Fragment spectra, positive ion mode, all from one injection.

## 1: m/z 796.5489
(60.0816, 0.030)
(71.0736, 0.015)
(86.0970, 0.183) <C5H12N+>
(125.0000, 0.096) <C2H6O4P+>
(184.0732, 1.000) <C5H15NO4P+>
(778.5392, 0.101) <C44H77NO8P+ (loss of H2O)>
(796.5543, 0.014) <precursor>
Result: C44H79NO9P+; most likely C44H78NO9P as [M+H]+. No structure assigned. Class: Glycerophospholipids. Estimated probability 0.80. Retention 4.7 min.

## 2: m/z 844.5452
(67.0549, 0.048) <C5H7+>
(71.0736, 0.105)
(71.0860, 0.032)
(79.0549, 0.062) <C6H7+>
(81.0704, 0.056) <C6H9+>
(83.0861, 0.012)
(86.0969, 0.749) <C5H12N+>
(91.0545, 0.074) <C7H7+>
(93.0702, 0.064) <C7H9+>
(95.0860, 0.090) <C7H11+>
(105.0703, 0.036)
(109.1016, 0.014)
(117.0702, 0.013)
(119.0855, 0.018)
(124.9998, 0.035)
(129.0696, 0.027)
(131.0854, 0.032)
(133.1010, 0.013)
(143.0856, 0.015)
(145.1012, 0.013)
(146.9816, 0.582) <C2H5NaO4P+>
(171.1167, 0.013)
(184.0730, 0.189)
(185.0763, 0.039)
(313.2732, 0.014)
(529.2330, 0.018)
(661.4793, 0.995)
(785.4714, 0.385)
(785.6328, 0.015)
(844.5449, 1.000) <precursor>
Result: Probably PC 38:6;O, C46H80NO9P, as [M+Na]+. Estimated probability 0.76. Retention 4.9 min.

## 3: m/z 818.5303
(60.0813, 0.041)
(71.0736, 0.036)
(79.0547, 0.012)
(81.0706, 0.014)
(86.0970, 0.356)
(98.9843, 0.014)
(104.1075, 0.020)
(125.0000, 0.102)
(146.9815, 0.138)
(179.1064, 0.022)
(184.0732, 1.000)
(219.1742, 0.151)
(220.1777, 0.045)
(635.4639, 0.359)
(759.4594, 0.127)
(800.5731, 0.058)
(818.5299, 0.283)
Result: Losses from the precursor: C3H9N to 759.4594. Low-mass fragments fit 86.0970 C5H12N+. Retention 4.9 min.

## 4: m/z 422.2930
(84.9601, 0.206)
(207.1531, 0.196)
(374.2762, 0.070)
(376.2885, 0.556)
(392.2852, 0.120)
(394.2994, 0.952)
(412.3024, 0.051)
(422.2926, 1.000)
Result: Tentative formulas, best first: C21H44NO5S+ (60% of fragment height). The first would be C21H43NO5S as [M+H]+. If C21H44NO5S+: fragments: 394.2994 C20H44NO4S+, 392.2852 C20H42NO4S+, 376.2885 C20H42NO3S+. Losses from the precursor: CO to 394.2994, CH2O to 392.2852, CH2O2 to 376.2885. Retention 4.9 min.

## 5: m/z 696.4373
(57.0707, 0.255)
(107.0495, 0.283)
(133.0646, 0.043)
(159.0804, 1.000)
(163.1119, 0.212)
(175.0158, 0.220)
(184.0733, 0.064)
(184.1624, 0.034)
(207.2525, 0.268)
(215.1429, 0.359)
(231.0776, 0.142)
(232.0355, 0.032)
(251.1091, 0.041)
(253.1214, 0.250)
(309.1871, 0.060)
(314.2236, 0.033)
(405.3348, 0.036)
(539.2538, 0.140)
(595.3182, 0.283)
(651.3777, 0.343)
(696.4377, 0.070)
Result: Low-mass fragments fit 107.0495 C7H7O+, 57.0707 C4H9+. Retention 5.1 min.

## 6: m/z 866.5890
(60.0815, 0.019)
(86.0969, 0.200) <C5H12N+>
(104.1075, 0.013)
(124.9996, 0.103) <C2H6O4P+>
(146.9818, 0.012)
(184.0732, 1.000) <C5H15NO4P+>
(206.9197, 0.086)
(219.1735, 0.012)
(505.8502, 0.011)
(615.4905, 0.019)
(798.5562, 0.024)
(830.5686, 0.066) <C48H81NO8P+ (loss of 2 H2O)>
(848.5726, 0.025)
Result: Tentatively the lipid PC 40:6;O2 (C48H84NO10P, [M+H]+). Estimated probability 0.68. Retention 5.1 min.

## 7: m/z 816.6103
(60.0817, 0.020)
(71.0735, 0.010)
(86.0970, 0.148) <C5H12N+>
(124.9997, 0.081) <C2H6O4P+>
(184.0732, 1.000) <C5H15NO4P+>
(209.1060, 0.041)
(756.5562, 0.147) <C42H79NO8P+ (loss of C3H8O)>
Result: Ion formula probably C45H87NO9P+. Retention 5.4 min.

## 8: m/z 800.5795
(60.0815, 0.032)
(71.0735, 0.011)
(86.0969, 0.152) <C5H12N+>
(104.1070, 0.018)
(124.9999, 0.081) <C2H6O4P+>
(184.0732, 1.000) <C5H15NO4P+>
(185.0764, 0.021)
(782.5673, 0.116)
Result: Ion formula probably C44H83NO9P+. Class: Glycerophospholipids. Estimated probability 0.88. Retention 5.6 min.

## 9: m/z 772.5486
(60.0815, 0.036)
(71.0734, 0.012)
(86.0969, 0.193) <C5H12N+>
(104.1073, 0.029)
(124.9999, 0.096) <C2H6O4P+>
(184.0731, 1.000) <C5H15NO4P+>
(772.5473, 0.137) <precursor>
Result: Probably PC 34:3;O, C42H78NO9P, as [M+H]+. Estimated probability 0.87. Retention 5.6 min.

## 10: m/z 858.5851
(60.0813, 0.036)
(83.9004, 0.013)
(86.0969, 0.200) <C5H12N+>
(104.1074, 0.019)
(124.9998, 0.102) <C2H6O4P+>
(184.0731, 1.000) <C5H15NO4P+>
(216.7452, 0.012)
(279.1811, 0.016)
(304.0828, 0.016)
(320.6532, 0.014)
(782.8087, 0.016)
(838.0635, 0.017)
(858.5802, 0.137) <precursor>
Result: Ion formula probably C46H85NO11P+. Class: Glycerophospholipids. Estimated probability 0.80. Retention 5.6 min.

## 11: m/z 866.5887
(86.0968, 0.227) <C5H12N+>
(102.0437, 0.021)
(123.0302, 0.022)
(125.0002, 0.096) <C2H6O4P+>
(184.0731, 1.000) <C5H15NO4P+>
(219.1739, 0.051)
(230.1134, 0.025)
(430.1957, 0.122)
Result: Tentatively the lipid PC 40:6;O2 (C48H84NO10P, [M+H]+). Estimated probability 0.68. Retention 5.6 min.

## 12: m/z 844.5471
(60.0814, 0.030)
(71.0737, 0.106)
(79.0550, 0.034)
(81.0707, 0.036)
(86.0969, 0.704) <C5H12N+>
(91.0548, 0.042) <C7H7+>
(125.0004, 0.114)
(146.9814, 0.308) <C2H5NaO4P+>
(149.0952, 0.030)
(184.0731, 1.000)
(185.0771, 0.142)
(186.0775, 0.047)
(207.1241, 0.181) <C9H19O5+>
(219.1746, 0.115) <C15H23O+>
(252.7159, 0.023)
(661.4789, 0.676)
(785.4747, 0.354) <C43H71NaO9P+ (loss of C3H9N)>
(808.5685, 0.082)
(826.5812, 0.050)
(844.5460, 0.678) <precursor>
Result: Ion formula probably C46H80NNaO9P+. Estimated probability 0.64. Retention 5.7 min.

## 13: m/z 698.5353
(58.0903, 0.051)
(67.0550, 0.055) <C5H7+>
(69.0341, 0.063) <C4H5O+>
(119.0855, 1.000) <C9H11+>
(133.1022, 0.059) <C10H13+>
(207.1387, 0.237) <C13H19O2+>
(207.1624, 0.215) <C13H21NO+•>
(293.6892, 0.073)
(333.7349, 0.059)
(627.9538, 0.059)
(653.4650, 0.096)
Result: Ion formula probably C43H72NO6+. Estimated probability 0.56. Retention 5.8 min.
Chance of each structure for C43H71NO6 [M+H]+: CCC=CCC=CCC=CCCCCCCCC(=O)OCC(COC(=O)CCCN)OC(=O)CCCCCCCC=CCC=CCC=CCC: 30% | none of these: 70%

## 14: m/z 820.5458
(57.0705, 0.034)
(67.0548, 0.034)
(69.0706, 0.014)
(71.0736, 0.083)
(71.0861, 0.029)
(79.0546, 0.029)
(81.0701, 0.046) <C6H9+>
(83.0859, 0.011)
(85.1016, 0.024)
(86.0969, 0.570) <C5H12N+>
(91.0548, 0.026)
(93.0700, 0.022)
(95.0860, 0.041) <C7H11+>
(105.0705, 0.014)
(117.0698, 0.025)
(119.0856, 0.012)
(131.0854, 0.032)
(145.1013, 0.010)
(146.9814, 0.406) <C2H5NaO4P+>
(184.0730, 0.094)
(313.2143, 0.012)
(313.2729, 0.032)
(367.2854, 0.010)
(441.2359, 0.011)
(505.2303, 0.035)
(525.3585, 0.012)
(637.4797, 1.000)
(761.4720, 0.356) <C41H71NaO9P+ (loss of C3H9N)>
(820.5449, 0.842) <precursor>
Result: Ion formula probably C44H80NNaO9P+. Estimated probability 0.76. Retention 5.9 min.

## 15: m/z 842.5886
(59.0611, 0.019)
(59.9213, 0.010)
(60.0816, 0.012)
(71.0732, 0.012)
(86.0970, 0.201) <C5H12N+>
(124.9995, 0.084) <C2H6O4P+>
(184.0732, 1.000) <C5H15NO4P+>
(196.9469, 0.011)
(214.7479, 0.010)
(687.3846, 0.013)
(824.5728, 0.025)
(842.5812, 0.046)
Result: Tentatively the lipid PC 38:4;O2 (C46H84NO10P, [M+H]+). Estimated probability 0.67. Retention 5.9 min.

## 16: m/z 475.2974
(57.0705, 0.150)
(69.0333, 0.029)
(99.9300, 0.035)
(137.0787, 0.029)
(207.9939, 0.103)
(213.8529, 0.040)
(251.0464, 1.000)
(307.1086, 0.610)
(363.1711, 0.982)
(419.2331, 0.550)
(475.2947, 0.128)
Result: Ion formula probably C28H44O4P+. This spectrum alone may not be enough to confirm it. Retention 5.9 min.

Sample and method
Sample origin: Homo sapiens
MS platform: Q-Exactive HF
Time: after training
Treatment: after mindfulness training
Dataset: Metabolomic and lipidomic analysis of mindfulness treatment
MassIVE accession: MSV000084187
